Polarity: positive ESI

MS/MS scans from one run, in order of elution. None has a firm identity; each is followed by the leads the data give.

{"Id": 1, "SelectedIonMz": 652.4117, "RtS": 171, "productMz": [89.0605, 133.0859, 177.1112, 181.0485, 221.1385, 265.1623, 351.1774, 365.1877, 367.1702, 367.2112, 635.3840, 636.3890, 637.3910, 652.4111], "intensity": [18.2, 17.1, 8.0, 2.3, 6.6, 2.9, 4.7, 2.6, 2.2, 3.5, 37.4, 12.1, 4.8, 100.0], "assignment": ["C4H9O2+ (*CCOCCO)", "C6H13O3+ (*CCOCCOCCO)", "C8H17O4+ (*CCOCCOCCOCCO)", "C9H9O4+", "C10H21O5+ (*CCOCCOCCOCCOCCO)", "", "", "", "", "", "C28H59O15+ loss of NH3", "", "", "precursor"]}
Assignment: [M+NH4]+ of C28H58O15, probably HO-PEG14-OH, OCCOCCOCCOCCOCCOCCOCCOCCOCCOCCOCCOCCOCCOCCO. This scan alone may not settle the call.
Structure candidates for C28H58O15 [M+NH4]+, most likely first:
0.78 HO-PEG14-OH, OCCOCCOCCOCCOCCOCCOCCOCCOCCOCCOCCOCCOCCOCCO
0.22 something else

{"Id": 2, "SelectedIonMz": 635.3853, "RtS": 171, "productMz": [87.0449, 89.0595, 90.0651, 133.0857, 177.1114, 221.1376, 265.1607, 309.1887, 351.1767, 353.2128, 393.1850, 459.2831, 591.3575, 635.3856], "intensity": [7.4, 50.3, 4.3, 67.8, 35.3, 12.6, 6.8, 8.9, 8.6, 10.0, 5.3, 5.1, 6.1, 100.0], "assignment": ["C4H7O2+", "C4H9O2+", "", "C6H13O3+", "C8H17O4+", "C10H21O5+", "", "", "", "", "", "", "C26H55O14+ loss of C2H4O", "precursor"]}
Assignment: [M+H]+ of C28H58O15; best candidate, uncertain: HO-PEG14-OH, OCCOCCOCCOCCOCCOCCOCCOCCOCCOCCOCCOCCOCCOCCO.
Structure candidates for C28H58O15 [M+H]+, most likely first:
0.66 HO-PEG14-OH, OCCOCCOCCOCCOCCOCCOCCOCCOCCOCCOCCOCCOCCOCCO
0.34 something else

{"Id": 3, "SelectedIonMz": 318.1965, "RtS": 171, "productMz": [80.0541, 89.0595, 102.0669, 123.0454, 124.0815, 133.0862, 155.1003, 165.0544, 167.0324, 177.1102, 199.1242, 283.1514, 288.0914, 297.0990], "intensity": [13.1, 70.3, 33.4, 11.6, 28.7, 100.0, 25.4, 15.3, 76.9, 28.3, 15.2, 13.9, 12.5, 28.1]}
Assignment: Fragments with one fitting formula: 89.0595 C4H9O2+.

{"Id": 4, "SelectedIonMz": 405.1909, "RtS": 172, "productMz": [123.0417, 161.0580, 163.0758, 167.0698, 168.0716, 179.0691, 181.0823, 193.0849, 233.0962, 237.1116, 355.1637, 387.1815, 403.1967, 405.1950], "intensity": [6.0, 8.5, 17.0, 100.0, 11.8, 7.9, 6.8, 18.0, 5.6, 8.5, 12.4, 14.2, 5.6, 20.6], "assignment": ["", "", "C10H11O2+", "C9H11O3+", "", "", "", "C11H13O3+", "", "C13H17O4+ loss of C9H12O3", "", "", "", "precursor"]}
Assignment: C22H29O7+; most likely C22H28O7 as [M+H]+. No structure assigned. This scan alone may not settle the call.
Structure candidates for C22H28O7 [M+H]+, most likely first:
0.13 COc1cc(CCC(=O)CC(O)CCc2cc(OC)c(O)c(OC)c2)ccc1O
0.87 something else

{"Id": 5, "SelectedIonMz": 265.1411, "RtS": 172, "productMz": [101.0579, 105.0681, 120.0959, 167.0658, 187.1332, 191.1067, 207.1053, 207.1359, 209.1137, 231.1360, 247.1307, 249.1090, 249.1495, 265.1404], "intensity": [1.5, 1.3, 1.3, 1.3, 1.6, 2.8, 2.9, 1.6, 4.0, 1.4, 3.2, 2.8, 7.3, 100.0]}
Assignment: Tentative composition C13H22NaO4+. This scan alone may not settle the call.

{"Id": 6, "SelectedIonMz": 423.2014, "RtS": 172, "productMz": [161.0607, 163.0743, 167.0698, 168.0734, 193.0853, 233.1140, 237.1114, 355.1539, 387.1792, 405.1884], "intensity": [5.6, 11.9, 100.0, 9.2, 13.6, 4.2, 4.2, 12.2, 13.4, 14.9], "assignment": ["", "C10H11O2+", "C9H11O3+", "", "C11H13O3+", "", "C13H17O4+ loss of C9H14O4", "C21H23O5+ loss of CH8O3", "C22H27O6+ loss of 2 H2O", ""]}
Assignment: [M+H]+ of C22H30O8; best candidate, uncertain: 5,5'-Dimethoxysecoisolariciresinol, COc1cc(CC(CO)C(CO)Cc2cc(OC)c(O)c(OC)c2)cc(OC)c1O. Class: Dibenzylbutane lignans.
Structure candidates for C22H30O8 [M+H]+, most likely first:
0.58 5,5'-Dimethoxysecoisolariciresinol, COc1cc(CC(CO)C(CO)Cc2cc(OC)c(O)c(OC)c2)cc(OC)c1O
0.42 something else

{"Id": 7, "SelectedIonMz": 377.2285, "RtS": 173, "productMz": [89.0592, 101.0591, 125.0962, 133.0860, 151.0723, 167.0698, 171.1017, 177.0935, 177.1088, 189.1120, 193.0881, 195.1026, 221.1154, 283.1769], "intensity": [100.0, 12.5, 27.6, 79.8, 11.8, 25.6, 84.1, 38.0, 39.4, 85.0, 39.4, 13.1, 14.7, 21.4], "assignment": ["C4H9O2+", "C5H9O2+", "C8H13O+", "C6H13O3+", "", "C9H11O3+", "C9H15O3+", "", "", "C9H17O4+ loss of C8H16N2O3", "C14H11N+•", "", "", "C15H25NO4+•"]}
Assignment: Tentative composition C17H33N2O7+. This spectrum alone may not be enough to confirm it.

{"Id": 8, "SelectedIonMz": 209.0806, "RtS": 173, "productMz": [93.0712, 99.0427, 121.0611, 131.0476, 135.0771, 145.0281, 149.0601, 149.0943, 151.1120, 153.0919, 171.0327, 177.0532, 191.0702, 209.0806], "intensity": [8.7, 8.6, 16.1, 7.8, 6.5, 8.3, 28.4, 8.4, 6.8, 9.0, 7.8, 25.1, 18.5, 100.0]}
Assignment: C11H13O4+; most likely C11H12O4 as [M+H]+. No structure assigned.
